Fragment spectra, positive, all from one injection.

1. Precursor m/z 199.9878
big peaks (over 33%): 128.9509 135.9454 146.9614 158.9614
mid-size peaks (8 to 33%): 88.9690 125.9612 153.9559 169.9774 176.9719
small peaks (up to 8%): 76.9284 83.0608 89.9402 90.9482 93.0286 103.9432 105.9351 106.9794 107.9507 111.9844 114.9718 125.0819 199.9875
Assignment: Reads as inorganic or metal-containing ion. RT 7.7 min.

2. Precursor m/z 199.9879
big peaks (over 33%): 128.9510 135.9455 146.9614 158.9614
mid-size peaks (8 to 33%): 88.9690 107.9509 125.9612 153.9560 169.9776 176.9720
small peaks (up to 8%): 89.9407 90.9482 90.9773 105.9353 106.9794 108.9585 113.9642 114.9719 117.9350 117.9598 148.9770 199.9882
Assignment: Reads as inorganic or metal-containing ion. RT 6.8 min.

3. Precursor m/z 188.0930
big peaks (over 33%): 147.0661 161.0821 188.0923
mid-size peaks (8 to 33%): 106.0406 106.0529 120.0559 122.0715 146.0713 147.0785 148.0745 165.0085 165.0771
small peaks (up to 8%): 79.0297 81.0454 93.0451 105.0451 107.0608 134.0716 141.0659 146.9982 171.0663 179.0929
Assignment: Composition C9H10N5+; not identified further. RT 11.6 min.

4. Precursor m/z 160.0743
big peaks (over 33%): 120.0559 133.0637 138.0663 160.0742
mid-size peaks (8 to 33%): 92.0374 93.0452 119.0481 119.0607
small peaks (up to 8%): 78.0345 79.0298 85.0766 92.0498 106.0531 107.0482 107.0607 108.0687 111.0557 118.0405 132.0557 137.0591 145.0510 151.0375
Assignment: Precursor loses HCN to 133.0637. Low-mass fragments fit 120.0559 C6H6N3+, 119.0607 C7H7N2+, 118.0405 C6H4N3+, 93.0452 C5H5N2+. RT 11.9 min.

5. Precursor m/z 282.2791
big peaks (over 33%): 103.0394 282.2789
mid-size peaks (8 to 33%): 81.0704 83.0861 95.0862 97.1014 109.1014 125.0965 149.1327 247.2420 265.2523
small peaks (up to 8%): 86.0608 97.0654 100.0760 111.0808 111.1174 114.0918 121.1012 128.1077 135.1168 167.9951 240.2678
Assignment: Composition C18H36NO+; not identified further. RT 10.3 min.
Annotated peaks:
  81.0704 C6H9+
  83.0861 C6H11+ (loss of C12H25NO)
  86.0608 C4H8NO+ (loss of C14H28)
  95.0862 C7H11+ (loss of C11H25NO)
  97.0654 C6H9O+ (loss of C12H27N)
  97.1014 C7H13+ (loss of C11H23NO)
  100.0760 C5H10NO+ (loss of C13H26)
  109.1014 C8H13+ (loss of C10H23NO)
  111.0808 C7H11O+ (loss of C11H25N)
  111.1174 C8H15+ (loss of C10H21NO)
  114.0918 C6H12NO+ (loss of C12H24)
  121.1012 C9H13+ (loss of C9H23NO)
  125.0965 C8H13O+ (loss of C10H23N)
  128.1077 C7H14NO+ (loss of C11H22)
  135.1168 C10H15+ (loss of C8H21NO)
  149.1327 C11H17+ (loss of C7H19NO)
  247.2420 C18H31+ (loss of H2O + NH3)
  282.2789 precursor

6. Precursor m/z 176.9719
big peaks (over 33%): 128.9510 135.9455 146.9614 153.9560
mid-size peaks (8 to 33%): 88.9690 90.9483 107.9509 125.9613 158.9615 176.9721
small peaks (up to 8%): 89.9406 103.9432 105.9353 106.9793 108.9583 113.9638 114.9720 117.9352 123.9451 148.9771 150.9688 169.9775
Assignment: Reads as inorganic or metal-containing ion. RT 13.4 min.

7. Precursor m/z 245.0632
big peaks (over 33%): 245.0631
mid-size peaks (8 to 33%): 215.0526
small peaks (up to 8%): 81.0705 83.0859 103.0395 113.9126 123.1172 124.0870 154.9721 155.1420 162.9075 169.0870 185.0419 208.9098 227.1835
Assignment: Precursor loses CH2O to 215.0526, C2H4O2 to 185.0419. Low-mass fragments fit 103.0395 C4H7O3+, 81.0705 C6H9+. RT 10.6 min.

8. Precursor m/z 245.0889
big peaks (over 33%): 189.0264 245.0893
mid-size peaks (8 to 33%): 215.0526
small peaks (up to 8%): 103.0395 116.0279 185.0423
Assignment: Ion formula probably C9H17N4S2+. RT 10.2 min.
Annotated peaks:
  189.0264 C5H9N4S2+ (loss of C4H8)
  245.0893 precursor

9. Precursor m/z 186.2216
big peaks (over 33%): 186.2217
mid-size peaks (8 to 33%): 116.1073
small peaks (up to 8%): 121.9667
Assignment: Ion formula probably C12H28N+. RT 9.7 min.

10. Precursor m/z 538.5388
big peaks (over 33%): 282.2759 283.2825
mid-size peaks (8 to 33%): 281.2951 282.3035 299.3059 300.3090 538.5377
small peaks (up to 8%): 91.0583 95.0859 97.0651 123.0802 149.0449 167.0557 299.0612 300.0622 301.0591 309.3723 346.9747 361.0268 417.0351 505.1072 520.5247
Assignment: Composition C34H69N2O2+; not identified further. The selected precursor is its M+1 isotope peak. RT 12.0 min.

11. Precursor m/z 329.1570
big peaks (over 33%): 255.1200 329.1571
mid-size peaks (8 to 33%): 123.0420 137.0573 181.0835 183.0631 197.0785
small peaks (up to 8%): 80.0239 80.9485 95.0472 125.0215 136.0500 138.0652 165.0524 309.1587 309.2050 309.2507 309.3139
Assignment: C14H26NaO7+; most likely C14H26O7 as [M+Na]+. No structure assigned. RT 5.3 min.
Annotated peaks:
  95.0472 C4H8NaO+
  123.0420 C5H8NaO2+
  125.0215 C4H6NaO3+
  137.0573 C6H10NaO2+ (loss of C8H16O5)
  165.0524 C7H10NaO3+ (loss of C7H16O4)
  181.0835 C8H14NaO3+ (loss of C6H12O4)
  183.0631 C7H12NaO4+ (loss of C7H14O3)
  197.0785 C8H14NaO4+ (loss of C6H12O3)
  329.1571 precursor

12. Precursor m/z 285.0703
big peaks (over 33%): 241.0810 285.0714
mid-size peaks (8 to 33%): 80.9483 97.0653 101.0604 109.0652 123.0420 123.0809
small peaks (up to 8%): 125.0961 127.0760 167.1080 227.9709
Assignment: Precursor loses CO2 to 241.0810. Low-mass fragments fit 101.0604 C5H9O2+, 97.0653 C6H9O+. RT 7.7 min.

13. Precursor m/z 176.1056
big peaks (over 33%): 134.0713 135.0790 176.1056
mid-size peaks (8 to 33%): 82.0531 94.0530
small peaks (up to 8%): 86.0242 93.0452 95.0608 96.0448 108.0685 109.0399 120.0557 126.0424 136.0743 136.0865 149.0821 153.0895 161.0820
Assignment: Low-mass fragments fit 134.0713 C7H8N3+. RT 12.3 min.

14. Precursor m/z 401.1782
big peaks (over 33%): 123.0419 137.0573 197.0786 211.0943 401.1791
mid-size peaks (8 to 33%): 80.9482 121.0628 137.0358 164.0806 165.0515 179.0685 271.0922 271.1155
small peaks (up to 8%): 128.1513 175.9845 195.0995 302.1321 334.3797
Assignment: No annotation. RT 7.6 min.

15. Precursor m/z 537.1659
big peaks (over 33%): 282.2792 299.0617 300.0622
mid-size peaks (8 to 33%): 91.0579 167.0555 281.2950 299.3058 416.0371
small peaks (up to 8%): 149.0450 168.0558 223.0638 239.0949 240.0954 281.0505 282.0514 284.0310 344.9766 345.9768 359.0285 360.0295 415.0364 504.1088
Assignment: Low-mass fragments fit 168.0558 C10H6N3+, 149.0450 C5H9O5+. RT 12.0 min.

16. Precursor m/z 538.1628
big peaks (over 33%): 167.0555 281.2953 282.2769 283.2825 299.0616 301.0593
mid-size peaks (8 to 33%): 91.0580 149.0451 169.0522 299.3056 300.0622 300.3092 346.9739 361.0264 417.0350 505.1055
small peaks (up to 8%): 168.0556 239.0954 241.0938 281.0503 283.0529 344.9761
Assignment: Low-mass fragments fit 168.0556 C10H6N3+, 149.0451 C5H9O5+. RT 12.0 min.

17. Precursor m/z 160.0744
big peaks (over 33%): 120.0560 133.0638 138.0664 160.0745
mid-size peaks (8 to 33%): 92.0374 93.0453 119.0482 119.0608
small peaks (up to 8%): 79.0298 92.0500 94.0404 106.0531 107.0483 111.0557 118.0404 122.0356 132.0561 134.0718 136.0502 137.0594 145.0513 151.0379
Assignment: Precursor loses HCN to 133.0638. Low-mass fragments fit 145.0513 C7H5N4+, 120.0560 C6H6N3+, 119.0608 C7H7N2+, 118.0404 C6H4N3+, 93.0453 C5H5N2+. RT 13.1 min.
